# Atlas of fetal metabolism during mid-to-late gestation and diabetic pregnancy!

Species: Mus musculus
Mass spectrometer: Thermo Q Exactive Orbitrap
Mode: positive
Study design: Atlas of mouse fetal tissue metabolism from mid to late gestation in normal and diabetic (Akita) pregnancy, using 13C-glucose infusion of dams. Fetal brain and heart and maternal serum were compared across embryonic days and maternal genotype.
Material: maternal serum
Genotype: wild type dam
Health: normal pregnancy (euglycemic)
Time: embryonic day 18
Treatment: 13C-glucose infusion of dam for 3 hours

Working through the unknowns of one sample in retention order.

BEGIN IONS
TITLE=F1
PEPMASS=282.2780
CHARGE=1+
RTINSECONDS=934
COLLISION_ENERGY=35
69.0705 73 C5H9+
81.0703 49 C6H9+
83.0858 51 C6H11+ (C12H25NO lost)
95.0858 39 C7H11+ (C11H25NO lost)
96.0638 41
97.1015 100 C7H13+ (C11H23NO lost)
111.1177 38 C8H15+ (C10H21NO lost)
130.1219 33 C7H16NO+ (C11H20 lost)
149.1321 45 C11H17+ (C7H19NO lost)
247.2451 38
279.1263 47
END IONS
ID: Likely formula C18H35NO ([M+H]+, ion C18H36NO+).

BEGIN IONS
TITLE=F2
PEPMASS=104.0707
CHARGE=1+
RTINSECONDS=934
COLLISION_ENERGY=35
57.0343 22 C3H5O+ (CH5NO lost)
58.0660 20 C3H8N+ (CH2O2 lost)
68.0345 7
86.0604 100 C4H8NO+ (H2O lost)
104.0708 86 C4H10NO2+ precursor
END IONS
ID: Tentatively 3-aminoisobutanoic acid, CC(CN)C(=O)O (C4H9NO2, [M+H]+).
Candidates for C4H9NO2 [M+H]+, with the chance of each: 3-aminoisobutanoic acid, CC(CN)C(=O)O (62%); not listed (38%)

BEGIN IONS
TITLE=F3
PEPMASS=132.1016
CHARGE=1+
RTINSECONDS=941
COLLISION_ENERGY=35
85.9150 27
86.0602 28 C4H8NO+ (C2H6O lost)
86.0969 100 C5H12N+ (CH2O2 lost)
95.9004 23
END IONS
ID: Likely formula C6H13NO2 ([M+H]+, ion C6H14NO2+). Class: Carboxylic acids and derivatives.
Candidates for C6H13NO2 [M+H]+, with the chance of each: Leucine, CC(C)CC(N)C(=O)O (27%); Isoleucine, CCC(C)C(N)C(=O)O (3%); not listed (70%)

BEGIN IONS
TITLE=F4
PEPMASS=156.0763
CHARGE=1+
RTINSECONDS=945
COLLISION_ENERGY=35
67.8754 11
68.8404 13
73.5606 12
95.0607 19 C5H7N2+ (CH3NO2 lost)
110.0713 100 C5H8N3+ (CH2O2 lost)
122.3830 11
156.0767 19 C6H10N3O2+ precursor
END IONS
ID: [M+H]+ of C6H9N3O2; probably histidine, NC(Cc1c[nH]cn1)C(=O)O or a near isomer. Class: Carboxylic acids and derivatives. The spectrum may be mixed.
Candidates for C6H9N3O2 [M+H]+, with the chance of each: histidine, NC(Cc1c[nH]cn1)C(=O)O (37%); NC(Cc1cn2n1C2)C(=O)O (3%); 2-amino-3-(4H-pyrazol-3-yl)propanoic acid, NC(CC1=NN=CC1)C(=O)O (3%); not listed (57%)

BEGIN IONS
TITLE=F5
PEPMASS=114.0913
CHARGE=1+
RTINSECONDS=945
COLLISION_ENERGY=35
60.9617 29
63.0256 30
70.0659 100 C4H8N+ (C2H4O lost)
88.0761 56 C4H10NO+ (C2H2 lost)
END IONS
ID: Ion formula probably C6H12NO+.
Candidates for C6H13NO2 [M+H-H2O]+, with the chance of each: 4-(2-Hydroxyethyl)morpholine, OCCN1CCOCC1 (13%); 2,4,6-trimethyl-1,3,5-dioxazinane, CC1NC(C)OC(C)O1 (4%); Leucine, CC(C)CC(N)C(=O)O (3%); not listed (80%)

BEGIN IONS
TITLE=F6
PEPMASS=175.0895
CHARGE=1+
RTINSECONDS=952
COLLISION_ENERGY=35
53.8946 4
60.0563 15
70.0658 19 C4H8N+ (C3H7NOS lost)
88.0218 86 C3H6NS+ (C4H9NO lost)
92.8968 5
116.0704 25
130.0321 100 C5H8NOS+ (C2H7N lost)
130.0972 11
146.8383 5
158.0920 7
END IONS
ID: Tentatively N,N-dimethylmorpholine-4-carbothioamide, CN(C)C(=S)N1CCOCC1 (C7H14N2OS, [M+H]+).
Candidates for C7H14N2OS [M+H]+, with the chance of each: N,N-dimethylmorpholine-4-carbothioamide, CN(C)C(=S)N1CCOCC1 (55%); not listed (45%)

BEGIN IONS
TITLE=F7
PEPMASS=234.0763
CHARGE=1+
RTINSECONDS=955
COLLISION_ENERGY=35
112.0732 12 C4H11NNaO+ (C3H6O3S lost)
144.9926 100 C3H6NaO3S+ (C4H11NO lost)
155.0699 4
163.0029 4 C3H8NaO4S+ (C4H9N lost)
173.0812 9
217.1065 11
234.0751 30 C7H17NNaO4S+ precursor
END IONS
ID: Tentatively C[N+](C)(CCO)CCCS(=O)(=O)[O-] (C7H17NO4S, [M+Na]+). Class: Organic sulfonic acids and derivatives.
Candidates for C7H17NO4S [M+Na]+, with the chance of each: C[N+](C)(CCO)CCCS(=O)(=O)[O-] (59%); not listed (41%)

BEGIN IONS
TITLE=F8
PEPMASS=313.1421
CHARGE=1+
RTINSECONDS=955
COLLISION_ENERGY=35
91.0545 100 C7H7+
144.9269 12
149.0230 45 C8H5O3+ (C11H16O lost)
193.1338 4
END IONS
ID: [M+H]+ of C19H20O4; probably Benzyl butyl phthalate, CCCCOC(=O)c1ccccc1C(=O)OCc1ccccc1 or a near isomer. Class: Benzene and substituted derivatives.
Candidates for C19H20O4 [M+H]+, with the chance of each: Benzyl butyl phthalate, CCCCOC(=O)c1ccccc1C(=O)OCc1ccccc1 (86%); not listed (14%)

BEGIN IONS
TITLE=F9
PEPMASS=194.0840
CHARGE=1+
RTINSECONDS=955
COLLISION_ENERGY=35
67.9653 2
71.0736 4
72.0813 49 C4H10N+ (C3H6O3S lost)
113.9927 3
123.0111 31 C3H7O3S+ (C4H9N lost)
135.0435 10
140.1155 3
141.0210 4
147.0807 17
152.0804 3
194.0841 100 C7H16NO3S+ precursor
END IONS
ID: Ion formula probably C7H16NO3S+.

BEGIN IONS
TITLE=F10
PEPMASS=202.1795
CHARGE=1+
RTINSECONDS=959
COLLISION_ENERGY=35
62.0607 11 C2H8NO+ (C9H16O lost)
68.9744 3
75.0862 3
85.0833 3
102.0915 43 C5H12NO+ (C6H12O lost)
143.0318 6
202.1796 100 C11H24NO2+ precursor
END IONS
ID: [M+H]+ of C11H23NO2, probably 4-Hydroxy-1-(2-hydroxyethyl)-2,2,6,6-tetramethylpiperidine, CC1(C)CC(O)CC(C)(C)N1CCO.
Candidates for C11H23NO2 [M+H]+, with the chance of each: 4-Hydroxy-1-(2-hydroxyethyl)-2,2,6,6-tetramethylpiperidine, CC1(C)CC(O)CC(C)(C)N1CCO (75%); 1-(methoxymethyl)-2,2,6,6-tetramethylpiperidin-4-ol, COCN1C(C)(C)CC(O)CC1(C)C (3%); not listed (22%)

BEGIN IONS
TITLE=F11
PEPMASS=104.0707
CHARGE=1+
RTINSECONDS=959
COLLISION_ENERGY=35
57.0343 18 C3H5O+ (CH5NO lost)
58.0660 13 C3H8N+ (CH2O2 lost)
86.0603 100 C4H8NO+ (H2O lost)
104.0707 78 C4H10NO2+ precursor
END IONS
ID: Tentatively 3-aminoisobutanoic acid, CC(CN)C(=O)O (C4H9NO2, [M+H]+).
Candidates for C4H9NO2 [M+H]+, with the chance of each: 3-aminoisobutanoic acid, CC(CN)C(=O)O (62%); not listed (38%)

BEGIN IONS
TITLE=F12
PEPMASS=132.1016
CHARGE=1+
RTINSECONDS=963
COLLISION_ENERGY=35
52.8394 18
53.9058 16
57.3584 22
59.2055 19
86.0608 29 C4H8NO+ (C2H6O lost)
86.0970 100 C5H12N+ (CH2O2 lost)
95.4903 21
115.2616 21
END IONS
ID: Likely formula C6H13NO2 ([M+H]+, ion C6H14NO2+). Class: Carboxylic acids and derivatives.
Candidates for C6H13NO2 [M+H]+, with the chance of each: Isoleucine, CCC(C)C(N)C(=O)O (27%); Leucine, CC(C)CC(N)C(=O)O (7%); not listed (66%)

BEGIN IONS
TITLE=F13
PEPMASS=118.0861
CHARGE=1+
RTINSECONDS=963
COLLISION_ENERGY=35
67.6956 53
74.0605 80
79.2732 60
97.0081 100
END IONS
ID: The ion is C5H12NO2+. A better scan would help confirm this. Some main peaks are unassigned, so the spectrum may be mixed.

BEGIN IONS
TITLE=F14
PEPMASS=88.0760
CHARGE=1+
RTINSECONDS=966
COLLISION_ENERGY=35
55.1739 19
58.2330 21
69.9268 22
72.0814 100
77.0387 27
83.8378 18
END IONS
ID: The ion is C4H10NO+. A better scan would help confirm this. Some main peaks are unassigned, so the spectrum may be mixed.

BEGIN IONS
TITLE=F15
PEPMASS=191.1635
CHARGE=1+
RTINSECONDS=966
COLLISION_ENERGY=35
59.0498 100 C3H7O+ (C7H16O2 lost)
73.0652 15 C4H9O+ (C6H14O2 lost)
73.4310 18
91.2874 22
109.7993 17
END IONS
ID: The ion is C10H23O3+.
